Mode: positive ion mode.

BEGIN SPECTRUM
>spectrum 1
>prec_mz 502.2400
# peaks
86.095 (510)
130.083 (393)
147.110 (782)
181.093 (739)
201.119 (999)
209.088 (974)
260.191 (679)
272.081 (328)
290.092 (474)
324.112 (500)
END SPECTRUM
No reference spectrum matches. No confident formula. Small ions: 86.095 C5H12N+. Often a marker: 86.095 (leucine or isoleucine immonium); isomers are possible. Eluted at 3.2 min.

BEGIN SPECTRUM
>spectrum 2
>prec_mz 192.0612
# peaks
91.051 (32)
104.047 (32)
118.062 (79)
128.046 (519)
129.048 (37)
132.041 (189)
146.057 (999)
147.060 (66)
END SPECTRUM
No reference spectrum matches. No confident formula. Neutral losses: CH2O2 to 146.057, C2H4O2 to 132.041, CH2O2 + H2O to 128.046. Eluted at 3.2 min.

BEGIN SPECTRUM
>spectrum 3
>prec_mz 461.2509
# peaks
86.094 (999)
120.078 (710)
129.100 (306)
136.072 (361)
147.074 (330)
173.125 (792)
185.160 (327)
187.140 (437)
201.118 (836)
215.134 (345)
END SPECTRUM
Best ion formula, uncertain: C20H34N6NaO5+. Another ion of the same compound would help confirm this. Eluted at 3.2 min.

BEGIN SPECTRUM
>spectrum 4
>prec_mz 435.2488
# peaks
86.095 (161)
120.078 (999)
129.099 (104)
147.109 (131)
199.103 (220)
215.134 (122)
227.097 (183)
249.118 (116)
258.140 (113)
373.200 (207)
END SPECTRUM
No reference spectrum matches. No confident formula. Eluted at 3.3 min.

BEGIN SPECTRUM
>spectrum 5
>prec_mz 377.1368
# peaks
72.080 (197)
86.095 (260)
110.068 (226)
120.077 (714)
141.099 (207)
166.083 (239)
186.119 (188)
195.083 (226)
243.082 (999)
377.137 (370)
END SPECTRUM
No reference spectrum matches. No confident formula. Small ions: 86.095 C5H12N+, 72.080 C4H10N+. Often a marker: 86.095 (leucine or isoleucine immonium); isomers are possible. Eluted at 3.3 min.

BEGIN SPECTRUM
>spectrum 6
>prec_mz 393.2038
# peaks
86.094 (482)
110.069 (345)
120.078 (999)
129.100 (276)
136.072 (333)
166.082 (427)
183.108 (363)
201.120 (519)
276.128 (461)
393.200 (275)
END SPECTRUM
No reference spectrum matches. No confident formula. Eluted at 3.3 min.

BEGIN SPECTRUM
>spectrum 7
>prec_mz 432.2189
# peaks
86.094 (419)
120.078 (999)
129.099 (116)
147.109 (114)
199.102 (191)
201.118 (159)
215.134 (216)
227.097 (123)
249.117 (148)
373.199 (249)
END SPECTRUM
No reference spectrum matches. No confident formula. Eluted at 3.3 min.

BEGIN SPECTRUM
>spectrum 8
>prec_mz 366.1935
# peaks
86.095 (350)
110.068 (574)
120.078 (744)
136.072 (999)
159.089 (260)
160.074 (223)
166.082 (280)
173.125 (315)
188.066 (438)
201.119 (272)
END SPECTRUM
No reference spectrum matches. No confident formula. Small ions: 86.095 C5H12N+. Often a marker: 86.095 (leucine or isoleucine immonium); isomers are possible. Eluted at 3.3 min.

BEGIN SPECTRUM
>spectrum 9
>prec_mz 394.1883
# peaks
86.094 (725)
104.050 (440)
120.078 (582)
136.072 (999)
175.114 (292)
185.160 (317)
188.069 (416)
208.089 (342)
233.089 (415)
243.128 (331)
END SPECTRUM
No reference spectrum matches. No confident formula. Small ions: 104.050 C7H6N+. Eluted at 3.4 min.

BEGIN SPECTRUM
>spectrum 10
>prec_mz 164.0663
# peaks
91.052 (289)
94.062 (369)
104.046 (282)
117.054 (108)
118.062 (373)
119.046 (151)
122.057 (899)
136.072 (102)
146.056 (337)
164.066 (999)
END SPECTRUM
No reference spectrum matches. Candidate ion formulas, none certain: C4H10N3O4+, score 0.42. Neutral losses: H2O to 146.056, C2H2O to 122.057, CH2O2 to 118.062, C2H4O2 to 104.046. Small ions: 117.054 C5H9O3+. Eluted at 3.4 min.

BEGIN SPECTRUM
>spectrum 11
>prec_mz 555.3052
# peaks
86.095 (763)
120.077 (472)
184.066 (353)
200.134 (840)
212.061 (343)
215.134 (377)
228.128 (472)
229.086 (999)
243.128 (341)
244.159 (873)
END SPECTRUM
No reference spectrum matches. No confident formula. Small ions: 86.095 C5H12N+. Often a marker: 86.095 (leucine or isoleucine immonium); isomers are possible. Eluted at 3.4 min.

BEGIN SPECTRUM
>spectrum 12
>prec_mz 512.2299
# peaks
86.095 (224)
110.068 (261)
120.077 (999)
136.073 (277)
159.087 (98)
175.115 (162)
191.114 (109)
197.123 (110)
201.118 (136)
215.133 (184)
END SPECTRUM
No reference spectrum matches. No confident formula. Small ions: 86.095 C5H12N+. Often a marker: 86.095 (leucine or isoleucine immonium); isomers are possible. Eluted at 3.4 min.

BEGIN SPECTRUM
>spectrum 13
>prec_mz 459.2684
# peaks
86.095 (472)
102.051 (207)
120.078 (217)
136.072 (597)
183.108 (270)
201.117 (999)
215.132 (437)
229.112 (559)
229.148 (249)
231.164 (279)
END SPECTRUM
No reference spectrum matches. No confident formula. Small ions: 86.095 C5H12N+. Often a marker: 86.095 (leucine or isoleucine immonium); isomers are possible. Eluted at 3.4 min.

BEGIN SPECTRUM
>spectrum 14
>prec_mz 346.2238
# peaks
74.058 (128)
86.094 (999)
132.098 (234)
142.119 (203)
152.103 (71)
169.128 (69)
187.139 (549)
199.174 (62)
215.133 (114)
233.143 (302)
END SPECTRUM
Best ion formula, uncertain: C17H32NO6+. The call may need more than this one scan. Much of the strong signal is not assigned to this ion. Eluted at 3.5 min.

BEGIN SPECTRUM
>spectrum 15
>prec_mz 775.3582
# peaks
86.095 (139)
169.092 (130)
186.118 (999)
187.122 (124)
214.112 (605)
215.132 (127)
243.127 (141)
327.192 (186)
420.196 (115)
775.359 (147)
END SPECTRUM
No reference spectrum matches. No confident formula. Small ions: 86.095 C5H12N+. Eluted at 3.5 min.

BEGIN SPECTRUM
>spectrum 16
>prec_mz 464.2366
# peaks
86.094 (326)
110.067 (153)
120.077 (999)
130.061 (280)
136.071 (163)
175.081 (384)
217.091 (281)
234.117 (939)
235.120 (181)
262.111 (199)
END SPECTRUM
Best ion formula, uncertain: C21H35N3NaO7+. Another ion of the same compound would help confirm this. Eluted at 3.5 min.

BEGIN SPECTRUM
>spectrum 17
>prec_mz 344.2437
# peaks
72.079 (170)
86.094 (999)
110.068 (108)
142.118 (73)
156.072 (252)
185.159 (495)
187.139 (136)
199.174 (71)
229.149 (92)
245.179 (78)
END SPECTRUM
Best ion formula, uncertain: C18H34NO5+. The call may need more than this one scan. Much of the strong signal is not assigned to this ion. Eluted at 3.5 min.

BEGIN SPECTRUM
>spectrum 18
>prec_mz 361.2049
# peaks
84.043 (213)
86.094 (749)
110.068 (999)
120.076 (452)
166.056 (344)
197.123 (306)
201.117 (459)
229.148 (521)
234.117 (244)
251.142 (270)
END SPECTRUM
Best ion formula, uncertain: C15H29N4O6+. The call may need more than this one scan. Eluted at 3.6 min.

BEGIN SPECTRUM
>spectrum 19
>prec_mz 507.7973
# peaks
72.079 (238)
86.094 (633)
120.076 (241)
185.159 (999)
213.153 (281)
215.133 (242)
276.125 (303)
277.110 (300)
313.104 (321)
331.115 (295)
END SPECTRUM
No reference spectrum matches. No confident formula. Small ions: 72.079 C4H10N+. Eluted at 3.6 min.

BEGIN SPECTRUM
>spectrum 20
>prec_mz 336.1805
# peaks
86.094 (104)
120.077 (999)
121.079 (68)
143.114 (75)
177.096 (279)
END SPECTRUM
Best ion formula, uncertain: C18H26NO5+. Eluted at 3.6 min.

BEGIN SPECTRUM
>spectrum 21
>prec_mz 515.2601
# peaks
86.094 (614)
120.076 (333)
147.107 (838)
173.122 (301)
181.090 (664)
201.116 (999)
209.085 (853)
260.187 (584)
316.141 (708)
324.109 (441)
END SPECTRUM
C28H36N4NaO4+; most likely C28H36N4O4 as [M+Na]+. No structure assigned. Another ion of the same compound would help confirm this. Eluted at 3.7 min.

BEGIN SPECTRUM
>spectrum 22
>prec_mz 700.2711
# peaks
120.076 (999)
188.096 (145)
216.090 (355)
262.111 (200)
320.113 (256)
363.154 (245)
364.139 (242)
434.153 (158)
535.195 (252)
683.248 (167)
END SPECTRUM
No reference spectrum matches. No confident formula. Neutral losses: NH3 to 683.248. Eluted at 3.7 min.

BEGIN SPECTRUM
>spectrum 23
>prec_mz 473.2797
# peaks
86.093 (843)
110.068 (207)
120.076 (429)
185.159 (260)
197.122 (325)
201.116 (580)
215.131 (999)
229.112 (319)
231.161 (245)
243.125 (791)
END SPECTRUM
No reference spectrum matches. No confident formula. Eluted at 3.7 min.

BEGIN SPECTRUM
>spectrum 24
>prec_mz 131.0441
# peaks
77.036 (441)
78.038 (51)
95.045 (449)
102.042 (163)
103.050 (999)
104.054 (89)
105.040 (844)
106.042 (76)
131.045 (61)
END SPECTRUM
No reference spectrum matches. Candidate ion formulas, none certain: C4H7N2O3+, score 0.78. The first would be C4H6N2O3 as [M+H]+. Neutral losses: CO to 103.050. Eluted at 3.8 min.

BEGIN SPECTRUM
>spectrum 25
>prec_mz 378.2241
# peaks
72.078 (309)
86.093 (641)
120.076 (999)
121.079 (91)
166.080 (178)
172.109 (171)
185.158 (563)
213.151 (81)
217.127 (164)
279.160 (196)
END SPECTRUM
Best ion formula, uncertain: C16H32N3O7+. Another ion of the same compound would help confirm this. Eluted at 3.8 min.

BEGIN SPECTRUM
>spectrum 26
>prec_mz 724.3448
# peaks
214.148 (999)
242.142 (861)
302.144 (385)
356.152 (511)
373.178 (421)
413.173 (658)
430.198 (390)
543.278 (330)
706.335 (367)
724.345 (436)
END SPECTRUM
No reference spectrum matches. Candidate ion formulas, none certain: C38H50N3O11+, score 0.09. Neutral losses: H2O to 706.335. Eluted at 4.0 min.

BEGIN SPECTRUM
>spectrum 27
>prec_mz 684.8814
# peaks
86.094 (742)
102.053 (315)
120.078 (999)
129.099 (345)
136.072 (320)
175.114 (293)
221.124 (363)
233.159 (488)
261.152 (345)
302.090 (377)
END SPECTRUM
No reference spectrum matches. No confident formula. Eluted at 4.0 min.

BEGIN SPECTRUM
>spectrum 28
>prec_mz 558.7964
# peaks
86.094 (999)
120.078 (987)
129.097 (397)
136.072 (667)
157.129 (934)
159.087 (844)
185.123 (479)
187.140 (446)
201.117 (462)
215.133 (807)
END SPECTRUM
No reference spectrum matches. No confident formula. Eluted at 4.1 min.

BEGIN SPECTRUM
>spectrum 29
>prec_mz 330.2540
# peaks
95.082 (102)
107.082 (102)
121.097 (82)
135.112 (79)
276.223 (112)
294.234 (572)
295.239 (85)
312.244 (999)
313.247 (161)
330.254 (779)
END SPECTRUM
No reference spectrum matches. Candidate ion formulas, none certain: C18H37NO2P+, score 0.21. Neutral losses: H2O to 312.244, 2 H2O to 294.234, 3 H2O to 276.223. Eluted at 4.1 min.

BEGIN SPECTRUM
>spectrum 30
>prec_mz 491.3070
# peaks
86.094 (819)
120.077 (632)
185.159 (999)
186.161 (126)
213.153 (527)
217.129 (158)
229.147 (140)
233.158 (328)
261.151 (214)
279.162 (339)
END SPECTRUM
Best ion formula, uncertain: C22H43N4O8+. Another ion of the same compound would help confirm this. Eluted at 4.2 min.

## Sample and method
Organism: Mus musculus
Acquired on: maXis
Preparation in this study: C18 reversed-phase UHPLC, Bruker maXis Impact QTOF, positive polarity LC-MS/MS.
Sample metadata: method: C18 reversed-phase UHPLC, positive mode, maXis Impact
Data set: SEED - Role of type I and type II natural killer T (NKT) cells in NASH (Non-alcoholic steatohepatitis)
